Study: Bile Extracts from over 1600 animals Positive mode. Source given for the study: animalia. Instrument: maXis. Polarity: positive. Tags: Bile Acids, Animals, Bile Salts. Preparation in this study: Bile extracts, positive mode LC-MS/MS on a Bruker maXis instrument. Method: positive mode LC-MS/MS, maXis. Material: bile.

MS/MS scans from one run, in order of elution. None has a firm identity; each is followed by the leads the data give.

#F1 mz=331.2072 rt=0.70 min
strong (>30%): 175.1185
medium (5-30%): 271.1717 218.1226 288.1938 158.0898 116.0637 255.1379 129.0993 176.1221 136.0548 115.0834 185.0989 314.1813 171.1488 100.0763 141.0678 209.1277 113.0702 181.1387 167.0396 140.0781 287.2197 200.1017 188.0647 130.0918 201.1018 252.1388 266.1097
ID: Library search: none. Candidate ion formulas, none certain: C13H27N6O4+ (score 0.09, explains 65%). Precursor loses NH3 to 314.1813. By mass alone: 113.0702 C5H9N2O+, 100.0763 C5H10NO+.

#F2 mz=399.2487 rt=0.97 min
strong (>30%): 199.0715 [C6H16O5P+] 98.9831 [H4O4P+] 143.0102
medium (5-30%): 197.1333 183.0858 175.1185 225.1727 158.0900 141.0604 124.9984 [C2H6O4P+] 112.0876 225.1203 359.2368 157.0953 116.0702 215.1106 256.1594 299.1506 200.0844 230.1072 217.1159 271.1787 152.0496 113.0570 314.1642 209.0999 215.1365 385.2321 [C17H38O7P+ (loss of CH2)]
ID: Tentatively Tri(butoxyethyl)phosphate, CCCCOCCOP(=O)(OCCOCCCC)OCCOCCCC (C18H39O7P, [M+H]+). This scan alone may not settle the call.
Possible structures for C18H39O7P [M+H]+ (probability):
  Tri(butoxyethyl)phosphate, CCCCOCCOP(=O)(OCCOCCCC)OCCOCCCC: 58%
  tris[1-(2-methylpropoxy)ethyl] phosphate, CC(C)COC(C)OP(=O)(OC(C)OCC(C)C)OC(C)OCC(C)C: 14%
  other: 28%

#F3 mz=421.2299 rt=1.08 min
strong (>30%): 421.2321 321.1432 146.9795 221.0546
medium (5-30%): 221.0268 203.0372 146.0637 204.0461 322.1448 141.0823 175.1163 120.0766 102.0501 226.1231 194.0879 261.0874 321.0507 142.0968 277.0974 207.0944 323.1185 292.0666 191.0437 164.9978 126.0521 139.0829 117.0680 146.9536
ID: Tentatively Tri(butoxyethyl)phosphate, CCCCOCCOP(=O)(OCCOCCCC)OCCOCCCC (C18H39O7P, [M+Na]+).

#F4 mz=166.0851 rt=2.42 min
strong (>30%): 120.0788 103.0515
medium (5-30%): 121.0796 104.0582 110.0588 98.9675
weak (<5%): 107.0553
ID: Tentative composition C9H12NO2+. This scan alone may not settle the call. Some main peaks are unassigned, so the spectrum may be mixed.

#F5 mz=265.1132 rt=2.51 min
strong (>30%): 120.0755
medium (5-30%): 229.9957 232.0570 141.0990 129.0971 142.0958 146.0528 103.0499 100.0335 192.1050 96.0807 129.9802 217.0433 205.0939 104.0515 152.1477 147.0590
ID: Tentative composition C11H18N2NaO4+. This ion alone may not settle the call.

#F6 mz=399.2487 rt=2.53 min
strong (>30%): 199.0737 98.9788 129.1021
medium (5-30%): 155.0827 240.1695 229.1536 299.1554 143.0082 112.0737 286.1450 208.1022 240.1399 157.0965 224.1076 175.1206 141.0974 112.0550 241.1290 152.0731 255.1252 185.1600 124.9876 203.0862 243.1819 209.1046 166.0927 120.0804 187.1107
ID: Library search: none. No confident formula. By mass alone: 120.0804 C8H10N+.

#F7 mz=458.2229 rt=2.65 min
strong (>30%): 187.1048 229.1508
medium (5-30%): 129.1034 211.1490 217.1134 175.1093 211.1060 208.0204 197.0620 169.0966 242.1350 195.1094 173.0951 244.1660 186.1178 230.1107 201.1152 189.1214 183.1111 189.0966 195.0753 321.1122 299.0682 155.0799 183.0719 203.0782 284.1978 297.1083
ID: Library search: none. No confident formula.

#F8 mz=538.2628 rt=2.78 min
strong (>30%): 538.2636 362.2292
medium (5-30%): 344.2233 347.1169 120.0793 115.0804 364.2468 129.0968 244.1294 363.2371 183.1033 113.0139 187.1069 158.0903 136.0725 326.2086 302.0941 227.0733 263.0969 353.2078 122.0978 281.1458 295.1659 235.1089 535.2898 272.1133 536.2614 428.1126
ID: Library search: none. No confident formula. Precursor loses C6H8O6 to 362.2292.

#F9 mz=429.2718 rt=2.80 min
strong (>30%): 229.1535 [C11H21N2O3+] 173.1280 [C8H17N2O2+]
medium (5-30%): 230.1568 197.1232 [C5H17N4O4+] 129.1013 [C6H13N2O+] 187.1113 [C13H15O+] 203.1075 201.0831 183.1457 183.1158 [C14H15+] 215.1410 [C15H19O+] 174.1250 [C12H16N+] 314.1892 128.1073 [C7H14NO+] 136.0780 173.0943 [C12H13O+] 251.1539 [C17H19N2+] 200.1313 140.0800 [C6H10N3O+] 200.0969 231.1598 387.2774 115.0824 274.1186 255.1455 175.1157 138.0570 288.2096
ID: Likely formula C20H36N4O6 ([M+H]+, ion C20H37N4O6+). This scan alone may not settle the call.

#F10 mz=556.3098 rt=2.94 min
strong (>30%): 229.1513 200.1011 [C8H14N3O3+] 129.1018 [C6H13N2O+] 215.1394 [C10H19N2O3+]
medium (5-30%): 230.1532 101.0680 283.1698 [C19H23O2+] 209.0913 [C10H13N2O3+] 441.2301 175.1194 228.1351 201.1228 [C9H17N2O3+] 181.0945 175.0734 [C11H11O2+] 183.1481 [C10H19N2O+] 158.0571 226.1200 [C15H16NO+] 186.0899 [C12H12NO+] 217.1304 339.1994 [C16H27N4O4+] 211.1498 172.1040 203.0920 197.1296 [C15H17+] 244.1232 [C5H18N5O6+] 130.1050 328.1662 [C18H22N3O3+] 222.1132
ID: Likely formula C29H41N5O6 ([M+H]+, ion C29H42N5O6+). Class: Polypeptides. This scan alone may not settle the call.
Possible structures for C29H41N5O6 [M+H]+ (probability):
  CC(C)C(NC(=O)C(N)Cc1ccccc1)C(=O)N1CCCC1C(=O)N1CCCC1C(=O)N1CCCC1C(=O)O (in silico): 9%
  CC(C)C(N)C(=O)NC(Cc1ccccc1)C(=O)N1CCCC1C(=O)N1CCCC1C(=O)N1CCCC1C(=O)O (in silico): 4%
  other: 87%

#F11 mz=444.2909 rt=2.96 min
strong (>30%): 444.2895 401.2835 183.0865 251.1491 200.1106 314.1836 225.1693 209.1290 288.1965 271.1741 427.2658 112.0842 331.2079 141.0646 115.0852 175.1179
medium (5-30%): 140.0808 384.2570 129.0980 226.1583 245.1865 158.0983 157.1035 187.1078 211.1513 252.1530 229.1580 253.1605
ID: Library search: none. No confident formula. Precursor loses NH3 to 427.2658, HNCO to 401.2835. By mass alone: 115.0852 C5H11N2O+.

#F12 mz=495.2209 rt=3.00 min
strong (>30%): 319.1888 [C19H27O4+] 259.1681 [C17H23O2+] 301.1768 [C19H25O3+] 399.2340
medium (5-30%): 283.1672 [C19H23O2+] 255.1732 [C18H23O+] 320.1906 141.0187 [C6H5O4+] 265.1562 [C19H21O+] 241.1538 317.1711 [C19H25O4+] 121.0632 [C8H9O+] 197.1279 215.1376 268.1410 361.2464 257.1544 251.1107 [C10H19O7+] 173.0976 242.1632 240.1454 225.1159 113.0213 [C5H5O3+] 209.0910 239.1420 [C17H19O+] 161.0949 [C11H13O+] 302.1830 260.1732
ID: Tentative composition C25H35O10+.

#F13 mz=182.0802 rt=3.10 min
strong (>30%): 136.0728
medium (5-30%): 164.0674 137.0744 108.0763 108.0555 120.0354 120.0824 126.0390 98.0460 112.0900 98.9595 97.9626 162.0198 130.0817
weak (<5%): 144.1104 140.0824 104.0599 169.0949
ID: Tentative composition C9H12NO3+.

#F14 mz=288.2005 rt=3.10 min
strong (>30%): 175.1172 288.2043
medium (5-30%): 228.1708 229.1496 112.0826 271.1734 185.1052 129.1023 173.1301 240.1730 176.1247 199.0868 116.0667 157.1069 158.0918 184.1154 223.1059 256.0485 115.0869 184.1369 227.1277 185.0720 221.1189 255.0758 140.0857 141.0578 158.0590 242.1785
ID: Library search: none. No confident formula. Precursor loses NH3 to 271.1734.

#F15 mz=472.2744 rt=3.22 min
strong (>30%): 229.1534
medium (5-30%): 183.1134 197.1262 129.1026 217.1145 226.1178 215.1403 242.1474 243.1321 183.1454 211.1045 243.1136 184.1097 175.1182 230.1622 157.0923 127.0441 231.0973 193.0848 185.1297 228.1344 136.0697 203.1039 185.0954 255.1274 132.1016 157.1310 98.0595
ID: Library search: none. No confident formula. By mass alone: 129.1026 C6H13N2O+.

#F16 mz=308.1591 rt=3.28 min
strong (>30%): 120.0787 [C8H10N+] 164.0700 [C9H10NO2+] 136.0732
medium (5-30%): 138.0887 163.0857 [C9H11N2O+] 121.0829 165.0711 146.0542 [C4H8N3O3+]
weak (<5%): 103.0512 152.0681 124.0726 129.0985 245.1261 137.0795 126.0869 182.0780 115.0842
ID: Tentative composition C15H22N3O4+.

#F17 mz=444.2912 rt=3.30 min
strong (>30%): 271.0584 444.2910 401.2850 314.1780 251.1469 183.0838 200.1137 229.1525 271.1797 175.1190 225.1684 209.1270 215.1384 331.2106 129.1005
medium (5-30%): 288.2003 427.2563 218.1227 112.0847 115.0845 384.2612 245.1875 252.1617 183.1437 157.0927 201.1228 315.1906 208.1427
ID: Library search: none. No confident formula. Precursor loses HNCO to 401.2850. By mass alone: 115.0845 C5H11N2O+.

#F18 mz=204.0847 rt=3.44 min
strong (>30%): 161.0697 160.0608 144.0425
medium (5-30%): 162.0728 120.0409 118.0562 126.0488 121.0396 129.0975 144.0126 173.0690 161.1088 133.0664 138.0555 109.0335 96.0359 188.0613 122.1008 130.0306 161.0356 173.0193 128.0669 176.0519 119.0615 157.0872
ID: Tentative composition C8H14NO5+. This scan alone may not settle the call.

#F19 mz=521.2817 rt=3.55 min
strong (>30%): 521.2836 [C27H41N2O8+ (precursor)] 345.2517 [C21H33N2O2+]
medium (5-30%): 343.2368 346.2556 519.2674
weak (<5%): 344.2385 347.2185 269.1850 [C14H25N2O3+] 329.2104 [C21H29O3+] 120.0793 [C8H10N+] 311.1981 [C21H27O2+] 293.1889 [C21H25O+] 519.1824 347.2603 129.1002 175.1182 345.1414 201.1245
ID: [M+H]+ of C27H40N2O8; a weak lead is stanozolol 3' O glucuronide, CC12Cc3c(OC4OC(C(=O)O)C(O)C(O)C4O)n[nH]c3CC1CCC1C2CCC2(C)C1CCC2(C)O or something close to it.
Possible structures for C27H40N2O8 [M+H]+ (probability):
  stanozolol 3' O glucuronide, CC12Cc3c(OC4OC(C(=O)O)C(O)C(O)C4O)n[nH]c3CC1CCC1C2CCC2(C)C1CCC2(C)O: 60%
  other: 40%
